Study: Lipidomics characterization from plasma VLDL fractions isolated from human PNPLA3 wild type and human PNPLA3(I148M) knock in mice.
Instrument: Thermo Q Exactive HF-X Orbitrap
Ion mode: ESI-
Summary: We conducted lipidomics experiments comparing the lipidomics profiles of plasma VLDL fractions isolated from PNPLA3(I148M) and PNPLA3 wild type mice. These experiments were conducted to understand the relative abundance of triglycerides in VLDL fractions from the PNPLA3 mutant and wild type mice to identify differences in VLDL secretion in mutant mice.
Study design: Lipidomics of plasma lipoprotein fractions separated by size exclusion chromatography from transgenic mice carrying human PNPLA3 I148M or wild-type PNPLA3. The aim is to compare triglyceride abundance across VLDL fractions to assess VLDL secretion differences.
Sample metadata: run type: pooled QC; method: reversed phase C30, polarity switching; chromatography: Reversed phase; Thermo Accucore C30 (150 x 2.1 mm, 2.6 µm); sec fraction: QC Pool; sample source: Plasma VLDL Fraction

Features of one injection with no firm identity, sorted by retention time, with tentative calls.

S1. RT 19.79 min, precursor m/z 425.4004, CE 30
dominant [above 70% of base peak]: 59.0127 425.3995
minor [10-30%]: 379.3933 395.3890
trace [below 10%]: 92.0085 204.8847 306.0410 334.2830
The ion is C27H53O3-.

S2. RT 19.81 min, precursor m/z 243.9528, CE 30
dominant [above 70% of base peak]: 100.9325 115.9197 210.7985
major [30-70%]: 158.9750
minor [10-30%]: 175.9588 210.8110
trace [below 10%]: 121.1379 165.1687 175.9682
Reads as inorganic or metal-containing ion. Estimated probability 0.80.

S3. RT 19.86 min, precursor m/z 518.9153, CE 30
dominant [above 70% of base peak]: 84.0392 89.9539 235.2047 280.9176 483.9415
Reads as inorganic or metal-containing ion. Estimated probability 0.65.

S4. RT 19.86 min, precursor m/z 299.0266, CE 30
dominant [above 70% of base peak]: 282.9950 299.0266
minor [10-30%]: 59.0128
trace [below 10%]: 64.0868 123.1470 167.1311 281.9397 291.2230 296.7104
Tentative formulas, best first: C9H7N4O8- (44% of fragment height). The spectrum may be mixed.

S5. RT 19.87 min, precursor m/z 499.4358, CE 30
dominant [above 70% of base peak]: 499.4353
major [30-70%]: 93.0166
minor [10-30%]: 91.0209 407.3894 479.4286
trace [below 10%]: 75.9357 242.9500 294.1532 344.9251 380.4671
Tentative composition C30H59O5-. Another ion of the same compound would help confirm this.

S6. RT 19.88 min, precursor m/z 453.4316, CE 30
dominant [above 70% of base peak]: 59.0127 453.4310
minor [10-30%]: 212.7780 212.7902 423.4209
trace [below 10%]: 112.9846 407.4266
The ion is C29H57O3-.

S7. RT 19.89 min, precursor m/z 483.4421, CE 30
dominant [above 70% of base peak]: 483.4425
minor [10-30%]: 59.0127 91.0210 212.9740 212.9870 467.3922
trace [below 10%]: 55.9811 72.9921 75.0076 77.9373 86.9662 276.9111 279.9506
Tentative composition C30H59O4-. A better scan would help confirm this. The spectrum may be mixed.

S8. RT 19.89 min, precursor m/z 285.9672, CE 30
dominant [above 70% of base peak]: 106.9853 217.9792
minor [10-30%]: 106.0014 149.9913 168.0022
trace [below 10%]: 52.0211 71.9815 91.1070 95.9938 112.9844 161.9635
Reads as inorganic or metal-containing ion. Estimated probability 0.80.

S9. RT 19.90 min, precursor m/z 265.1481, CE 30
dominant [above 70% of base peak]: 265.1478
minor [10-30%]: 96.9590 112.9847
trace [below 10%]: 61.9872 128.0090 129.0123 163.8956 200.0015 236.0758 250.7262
The ion is C12H25O4S-. The spectrum may be mixed.

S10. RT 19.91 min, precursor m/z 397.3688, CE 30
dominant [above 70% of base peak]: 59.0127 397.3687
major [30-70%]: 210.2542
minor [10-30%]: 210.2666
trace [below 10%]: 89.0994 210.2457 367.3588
The ion is C25H49O3-.

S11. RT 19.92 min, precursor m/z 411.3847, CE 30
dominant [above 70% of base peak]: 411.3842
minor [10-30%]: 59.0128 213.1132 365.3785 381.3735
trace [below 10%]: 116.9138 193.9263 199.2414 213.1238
Precursor loses CH2O to 381.3735, CH2O2 to 365.3785.

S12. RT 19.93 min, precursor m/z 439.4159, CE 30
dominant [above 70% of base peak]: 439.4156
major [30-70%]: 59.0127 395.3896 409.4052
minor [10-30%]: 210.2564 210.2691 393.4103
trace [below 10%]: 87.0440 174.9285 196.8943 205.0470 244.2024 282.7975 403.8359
Tentative composition C28H55O3-. This spectrum alone may not be enough to confirm it.

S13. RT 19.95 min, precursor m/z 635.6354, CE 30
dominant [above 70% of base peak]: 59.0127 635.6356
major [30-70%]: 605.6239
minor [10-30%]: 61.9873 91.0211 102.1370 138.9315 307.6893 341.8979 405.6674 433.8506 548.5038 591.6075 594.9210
Reads as inorganic or metal-containing ion. Estimated probability 0.65.

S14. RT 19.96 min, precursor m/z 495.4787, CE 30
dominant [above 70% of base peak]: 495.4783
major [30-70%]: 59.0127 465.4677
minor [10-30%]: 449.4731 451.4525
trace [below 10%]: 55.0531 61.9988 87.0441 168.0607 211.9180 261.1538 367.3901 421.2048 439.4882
The ion is C32H63O3-.

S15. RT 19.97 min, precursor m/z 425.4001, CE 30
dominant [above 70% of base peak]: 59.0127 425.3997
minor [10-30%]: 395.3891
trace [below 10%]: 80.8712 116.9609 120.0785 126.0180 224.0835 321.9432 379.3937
The ion is C27H53O3-.

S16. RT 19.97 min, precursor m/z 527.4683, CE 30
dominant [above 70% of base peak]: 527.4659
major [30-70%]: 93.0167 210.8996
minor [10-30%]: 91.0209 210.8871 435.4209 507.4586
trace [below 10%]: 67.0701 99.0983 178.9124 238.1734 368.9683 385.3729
The ion is C32H63O5-. Another ion of the same compound would help confirm this. Much of the strong signal is not assigned to this ion.

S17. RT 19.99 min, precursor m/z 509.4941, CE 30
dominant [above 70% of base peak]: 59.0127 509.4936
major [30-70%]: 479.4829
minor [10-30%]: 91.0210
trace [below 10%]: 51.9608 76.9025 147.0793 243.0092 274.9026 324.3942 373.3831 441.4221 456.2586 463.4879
Tentative composition C33H65O3-.

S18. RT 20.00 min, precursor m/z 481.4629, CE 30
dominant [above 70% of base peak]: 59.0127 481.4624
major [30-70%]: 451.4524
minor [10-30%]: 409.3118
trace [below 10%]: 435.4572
The ion is C31H61O3-.

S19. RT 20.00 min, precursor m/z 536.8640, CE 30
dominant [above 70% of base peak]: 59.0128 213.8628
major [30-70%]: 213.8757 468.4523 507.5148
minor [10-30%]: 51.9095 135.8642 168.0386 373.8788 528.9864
Reads as inorganic or metal-containing ion. Estimated probability 0.65.

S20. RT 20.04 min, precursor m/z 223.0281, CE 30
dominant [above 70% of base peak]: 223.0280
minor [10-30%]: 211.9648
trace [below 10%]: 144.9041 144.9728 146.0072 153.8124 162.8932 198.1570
Reads as inorganic or metal-containing ion. Estimated probability 0.65.

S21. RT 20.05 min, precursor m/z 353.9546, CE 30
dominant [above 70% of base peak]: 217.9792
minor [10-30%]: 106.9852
Reads as inorganic or metal-containing ion. Estimated probability 0.65.

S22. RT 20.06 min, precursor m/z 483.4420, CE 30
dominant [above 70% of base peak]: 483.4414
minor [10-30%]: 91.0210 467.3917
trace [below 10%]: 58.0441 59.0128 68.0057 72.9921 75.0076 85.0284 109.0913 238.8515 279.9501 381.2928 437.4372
Tentative composition C30H59O4-. The spectrum may be mixed.

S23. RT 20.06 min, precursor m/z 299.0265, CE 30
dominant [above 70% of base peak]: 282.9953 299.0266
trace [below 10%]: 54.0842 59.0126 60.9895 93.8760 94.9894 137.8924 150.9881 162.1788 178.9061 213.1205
Tentative formulas, best first: C9H7N4O8- (42% of fragment height). The spectrum may be mixed.

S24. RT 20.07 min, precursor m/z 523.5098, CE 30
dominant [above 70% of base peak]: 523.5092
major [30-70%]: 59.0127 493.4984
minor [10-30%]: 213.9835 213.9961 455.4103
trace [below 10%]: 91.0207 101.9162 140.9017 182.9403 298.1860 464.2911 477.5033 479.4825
The ion is C34H67O3-.

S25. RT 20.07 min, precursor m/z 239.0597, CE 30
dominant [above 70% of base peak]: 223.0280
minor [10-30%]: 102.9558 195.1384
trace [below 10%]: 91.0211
Tentative formulas, best first: C8H15O6S- (43% of fragment height). The spectrum may be mixed.

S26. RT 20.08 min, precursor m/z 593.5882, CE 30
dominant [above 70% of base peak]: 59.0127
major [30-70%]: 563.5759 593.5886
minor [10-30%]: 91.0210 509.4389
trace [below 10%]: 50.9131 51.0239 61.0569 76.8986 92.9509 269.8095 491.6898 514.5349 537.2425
Tentative composition C39H77O3-.

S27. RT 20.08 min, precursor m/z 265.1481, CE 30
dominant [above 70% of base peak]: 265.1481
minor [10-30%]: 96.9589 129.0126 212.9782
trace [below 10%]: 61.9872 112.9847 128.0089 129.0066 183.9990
The ion is C12H25O4S-. The spectrum may be mixed.

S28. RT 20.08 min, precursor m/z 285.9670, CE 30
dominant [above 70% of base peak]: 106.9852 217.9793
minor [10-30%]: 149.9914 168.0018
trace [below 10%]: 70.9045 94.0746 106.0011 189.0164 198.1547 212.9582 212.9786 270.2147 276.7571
Reads as inorganic or metal-containing ion. Estimated probability 0.80.

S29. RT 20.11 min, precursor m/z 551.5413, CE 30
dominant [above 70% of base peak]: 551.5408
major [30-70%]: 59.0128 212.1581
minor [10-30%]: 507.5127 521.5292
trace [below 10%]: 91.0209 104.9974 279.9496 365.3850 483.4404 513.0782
Tentative composition C36H71O3-.
